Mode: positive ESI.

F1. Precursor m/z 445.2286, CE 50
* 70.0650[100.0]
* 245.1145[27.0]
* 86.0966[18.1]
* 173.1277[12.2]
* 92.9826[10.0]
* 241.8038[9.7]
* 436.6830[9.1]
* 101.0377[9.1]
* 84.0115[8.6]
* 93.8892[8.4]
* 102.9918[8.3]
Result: Small ions: 86.0966 C5H12N+, 70.0650 C4H8N+. Possible markers: 86.0966 (leucine or isoleucine immonium), 70.0650 (proline immonium). Retention 8.7 min.

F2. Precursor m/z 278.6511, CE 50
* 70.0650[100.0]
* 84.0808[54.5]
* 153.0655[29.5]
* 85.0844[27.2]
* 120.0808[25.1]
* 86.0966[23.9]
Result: Small ions: 70.0650 C4H8N+. Possible markers: 70.0650 (proline immonium). Retention 13.6 min.

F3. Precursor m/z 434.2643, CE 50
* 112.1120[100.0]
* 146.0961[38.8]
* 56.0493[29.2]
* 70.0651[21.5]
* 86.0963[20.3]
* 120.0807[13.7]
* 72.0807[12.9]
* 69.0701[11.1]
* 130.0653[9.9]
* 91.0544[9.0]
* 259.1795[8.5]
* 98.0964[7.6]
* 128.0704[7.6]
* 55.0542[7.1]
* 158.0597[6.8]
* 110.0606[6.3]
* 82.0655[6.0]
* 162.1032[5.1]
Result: Tentative composition C23H36N3O5+. This spectrum alone may not be enough to confirm it. Estimated probability 0.81. Retention 1.7 min.

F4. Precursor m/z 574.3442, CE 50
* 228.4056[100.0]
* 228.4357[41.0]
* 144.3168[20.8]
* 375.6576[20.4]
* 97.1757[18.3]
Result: Ion formula C26H48N5O9+; adduct and structure open. A better scan would help confirm this. Much of the strong signal is not assigned to this ion. Retention 6.0 min.

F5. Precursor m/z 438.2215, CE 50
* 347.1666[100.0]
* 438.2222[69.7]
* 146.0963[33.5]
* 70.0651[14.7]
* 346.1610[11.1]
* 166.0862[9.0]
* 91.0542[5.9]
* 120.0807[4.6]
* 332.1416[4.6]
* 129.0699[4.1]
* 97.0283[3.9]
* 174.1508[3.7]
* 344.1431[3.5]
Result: Small ions: 166.0862 C9H12NO2+, 146.0963 C10H12N+, 91.0542 C7H7+, 70.0651 C4H8N+. The spectrum may be mixed. Retention 0.8 min.

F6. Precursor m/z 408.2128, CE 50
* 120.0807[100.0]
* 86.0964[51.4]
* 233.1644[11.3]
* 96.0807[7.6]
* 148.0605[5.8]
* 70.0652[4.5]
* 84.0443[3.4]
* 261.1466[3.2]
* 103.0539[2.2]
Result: Ion C20H30N3O6+, likely [M+H]+ of C20H29N3O6; structure open. Class: Polypeptides. Estimated probability 0.96. Retention 5.0 min.
Candidates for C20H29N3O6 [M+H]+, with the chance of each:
  28% Leu-Phe-Glu, CC(C)CC(N)C(=O)NC(Cc1ccccc1)C(=O)NC(CCC(=O)O)C(=O)O
  17% Ile-Phe-Glu, CCC(C)C(N)C(=O)NC(Cc1ccccc1)C(=O)NC(CCC(=O)O)C(=O)O
  55% none of these

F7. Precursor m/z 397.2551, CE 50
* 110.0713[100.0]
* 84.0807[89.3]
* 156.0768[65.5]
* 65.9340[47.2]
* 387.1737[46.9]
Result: Tentative composition C18H33N6O4+. Estimated probability 0.56. Retention 17.5 min.
Candidates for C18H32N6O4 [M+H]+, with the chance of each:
  30% CC(C)CC(NC(=O)C(N)CCCCN)C(=O)NC(Cc1cnc[nH]1)C(=O)O
  70% none of these

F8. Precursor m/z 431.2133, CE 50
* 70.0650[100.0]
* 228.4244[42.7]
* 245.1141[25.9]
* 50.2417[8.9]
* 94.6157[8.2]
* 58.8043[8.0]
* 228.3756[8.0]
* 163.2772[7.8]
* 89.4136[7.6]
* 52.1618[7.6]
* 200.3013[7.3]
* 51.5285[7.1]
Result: Ion C18H31N4O8+, likely [M+H]+ of C18H30N4O8; structure open. Estimated probability 0.99. Retention 9.4 min.
Candidates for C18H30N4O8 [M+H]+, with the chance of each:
  15% CC(C)C(NC(=O)C(N)CO)C(=O)N1CCCC1C(=O)NC(CCC(=O)O)C(=O)O (in silico)
  85% none of these

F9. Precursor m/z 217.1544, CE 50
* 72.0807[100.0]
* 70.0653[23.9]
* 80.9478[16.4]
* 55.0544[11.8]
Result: Ion C10H21N2O3+, likely [M+H]+ of C10H20N2O3; structure open. Class: Carboxylic acids and derivatives. Estimated probability 0.86. The spectrum may be mixed. Retention 8.5 min.
Candidates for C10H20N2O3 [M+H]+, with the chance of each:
  42% Valylvaline, CC(C)C(N)C(=O)NC(C(=O)O)C(C)C
  3% 2-(2-aminopentanoylamino)-3-methylbutanoic acid, CCCC(N)C(=O)NC(C(=O)O)C(C)C
  55% none of these

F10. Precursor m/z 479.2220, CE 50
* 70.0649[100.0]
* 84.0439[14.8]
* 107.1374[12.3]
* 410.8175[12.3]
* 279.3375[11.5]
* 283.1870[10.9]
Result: Small ions: 84.0439 C4H6NO+, 70.0649 C4H8N+. Possible markers: 70.0649 (proline immonium). Retention 13.9 min.

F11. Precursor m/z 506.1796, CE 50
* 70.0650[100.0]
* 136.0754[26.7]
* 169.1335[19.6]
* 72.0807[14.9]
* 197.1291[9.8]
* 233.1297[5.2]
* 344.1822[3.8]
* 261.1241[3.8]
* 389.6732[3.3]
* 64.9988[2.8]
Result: Small ions: 169.1335 C9H17N2O+, 136.0754 C8H10NO+, 72.0807 C4H10N+, 70.0650 C4H8N+. Possible markers: 136.0754 (tyrosine immonium), 70.0650 (proline immonium). Retention 6.9 min.

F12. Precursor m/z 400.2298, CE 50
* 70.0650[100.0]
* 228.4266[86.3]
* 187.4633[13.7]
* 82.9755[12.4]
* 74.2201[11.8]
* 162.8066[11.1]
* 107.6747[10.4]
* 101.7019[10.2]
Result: Ion formula C16H30N7O5+; adduct and structure open. A better scan would help confirm this. Much of the strong signal is not assigned to this ion. Retention 12.5 min.

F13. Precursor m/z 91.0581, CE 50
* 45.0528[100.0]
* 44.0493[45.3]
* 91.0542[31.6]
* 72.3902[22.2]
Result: Mass differences fit CH2O2 to 45.0528. Ion formula C3H8NO2+; adduct and structure open. What was isolated is the M+1 isotope of that ion. Retention 19.6 min.

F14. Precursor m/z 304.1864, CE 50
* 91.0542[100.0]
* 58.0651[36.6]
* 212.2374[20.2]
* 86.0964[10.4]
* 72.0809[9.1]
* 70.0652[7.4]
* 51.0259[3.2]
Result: Tentative composition C13H26N3O5+. This ion alone may not settle the call. Estimated probability 0.87. The spectrum may be mixed. Retention 7.8 min.

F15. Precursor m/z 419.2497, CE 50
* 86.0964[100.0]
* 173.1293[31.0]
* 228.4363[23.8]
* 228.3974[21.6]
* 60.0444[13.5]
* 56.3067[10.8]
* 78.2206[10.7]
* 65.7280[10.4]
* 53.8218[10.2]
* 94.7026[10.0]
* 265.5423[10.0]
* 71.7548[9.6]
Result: Ion C18H35N4O7+, likely [M+H]+ of C18H34N4O7; structure open. Retention 6.6 min.

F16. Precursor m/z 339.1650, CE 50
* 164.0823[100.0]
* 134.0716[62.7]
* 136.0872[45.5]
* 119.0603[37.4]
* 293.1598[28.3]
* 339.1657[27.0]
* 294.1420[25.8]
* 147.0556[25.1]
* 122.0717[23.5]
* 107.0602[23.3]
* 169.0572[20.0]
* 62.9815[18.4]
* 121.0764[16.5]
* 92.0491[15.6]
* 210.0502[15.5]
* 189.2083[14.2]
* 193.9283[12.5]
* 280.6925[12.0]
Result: Mass differences fit CH2O2 to 293.1598. Ion C15H23N4O5+, likely [M+H]+ of C15H22N4O5; structure open. Class: Carboxylic acids and derivatives. Estimated probability 0.88. Retention 8.6 min.

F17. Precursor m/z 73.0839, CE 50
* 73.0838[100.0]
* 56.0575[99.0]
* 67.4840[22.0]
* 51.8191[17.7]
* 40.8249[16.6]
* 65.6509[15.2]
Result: Mass differences fit NH3 to 56.0575. Ion formula C4H10N+; adduct and structure open. What was isolated is the M+1 isotope of that ion. Retention 16.6 min.

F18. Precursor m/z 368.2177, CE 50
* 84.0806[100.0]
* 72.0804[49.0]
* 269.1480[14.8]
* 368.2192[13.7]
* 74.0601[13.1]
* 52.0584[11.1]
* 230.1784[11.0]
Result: Tentative composition C18H30N3O5+. Estimated probability 0.61. Retention 12.9 min.

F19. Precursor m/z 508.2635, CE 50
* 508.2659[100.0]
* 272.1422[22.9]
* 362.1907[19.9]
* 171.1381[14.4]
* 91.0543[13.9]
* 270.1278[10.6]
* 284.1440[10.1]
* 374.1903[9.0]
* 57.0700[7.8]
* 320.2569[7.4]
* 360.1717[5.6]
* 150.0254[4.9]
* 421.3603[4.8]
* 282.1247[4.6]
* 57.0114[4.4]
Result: Small ions: 171.1381 C10H19O2+, 91.0543 C7H7+, 57.0700 C4H9+. Possible markers: 91.0543 (benzyl or tropylium). Retention 0.7 min.

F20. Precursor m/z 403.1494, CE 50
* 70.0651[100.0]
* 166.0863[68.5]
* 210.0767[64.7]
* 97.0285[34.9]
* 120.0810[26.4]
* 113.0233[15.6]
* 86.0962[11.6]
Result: Tentative composition C20H23N2O7+. Class: Carboxylic acids and derivatives. Estimated probability 0.74. Retention 0.9 min.

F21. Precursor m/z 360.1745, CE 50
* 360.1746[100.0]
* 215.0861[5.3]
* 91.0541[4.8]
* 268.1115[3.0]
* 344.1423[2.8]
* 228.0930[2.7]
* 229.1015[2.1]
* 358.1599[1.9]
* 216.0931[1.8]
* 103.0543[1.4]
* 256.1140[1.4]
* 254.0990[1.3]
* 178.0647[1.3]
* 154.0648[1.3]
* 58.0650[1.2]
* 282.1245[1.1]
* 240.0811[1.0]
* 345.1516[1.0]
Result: Tentative composition C27H22N+. Estimated probability 0.80. Retention 0.8 min.

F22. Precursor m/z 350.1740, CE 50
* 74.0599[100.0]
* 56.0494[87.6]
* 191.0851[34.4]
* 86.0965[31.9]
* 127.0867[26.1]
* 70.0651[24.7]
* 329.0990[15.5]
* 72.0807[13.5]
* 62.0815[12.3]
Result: Small ions: 127.0867 C6H11N2O+, 86.0965 C5H12N+, 74.0599 C3H8NO+, 72.0807 C4H10N+, 70.0651 C4H8N+, 56.0494 C3H6N+. Possible markers: 86.0965 (leucine or isoleucine immonium), 70.0651 (proline immonium). Candidate ion formulas, none certain: C14H28N3O5S+ (score 0.68, explains 86%); C22H24NO3+ (score 0.30, explains 76%). The first would be C14H27N3O5S as [M+H]+. Retention 7.3 min.

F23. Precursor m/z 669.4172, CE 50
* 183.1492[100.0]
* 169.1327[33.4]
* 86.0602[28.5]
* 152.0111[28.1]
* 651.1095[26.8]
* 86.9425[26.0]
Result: Ion C32H57N6O9+, likely [M+H]+ of C32H56N6O9; structure open. A better scan would help confirm this. Estimated probability 0.87. The spectrum may be mixed. Retention 0.9 min.

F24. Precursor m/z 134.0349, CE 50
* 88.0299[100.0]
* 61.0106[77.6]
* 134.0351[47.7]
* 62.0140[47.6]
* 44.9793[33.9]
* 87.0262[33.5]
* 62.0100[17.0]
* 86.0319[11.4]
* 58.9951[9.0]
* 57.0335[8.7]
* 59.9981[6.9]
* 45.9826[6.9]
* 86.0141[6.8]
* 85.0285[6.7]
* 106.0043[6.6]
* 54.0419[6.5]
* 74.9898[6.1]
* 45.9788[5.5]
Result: Mass differences fit CH2O2 to 88.0299, CH4S to 86.0319. Ion formula C5H9O2S+; adduct and structure open. What was isolated is the M+1 isotope of that ion. Retention 6.0 min.

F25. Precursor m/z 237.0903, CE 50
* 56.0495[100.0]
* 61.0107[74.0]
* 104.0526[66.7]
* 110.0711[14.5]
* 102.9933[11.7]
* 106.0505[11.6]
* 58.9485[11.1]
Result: Small ions: 110.0711 C5H8N3+, 56.0495 C3H6N+. Retention 9.2 min.

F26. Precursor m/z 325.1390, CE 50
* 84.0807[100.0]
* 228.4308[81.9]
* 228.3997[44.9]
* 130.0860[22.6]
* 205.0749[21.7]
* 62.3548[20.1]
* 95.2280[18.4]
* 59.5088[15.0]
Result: Tentative composition C15H21N2O6+. Much of the strong signal is not assigned to this ion. Retention 12.8 min.

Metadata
Sample origin: Escherichia coli
Mass spectrometer: Thermo Orbitrap Exploris 240
Time: 0 h
Dose: 4x MIC
Strain: clinical isolate
Material: culture supernatant
Dataset: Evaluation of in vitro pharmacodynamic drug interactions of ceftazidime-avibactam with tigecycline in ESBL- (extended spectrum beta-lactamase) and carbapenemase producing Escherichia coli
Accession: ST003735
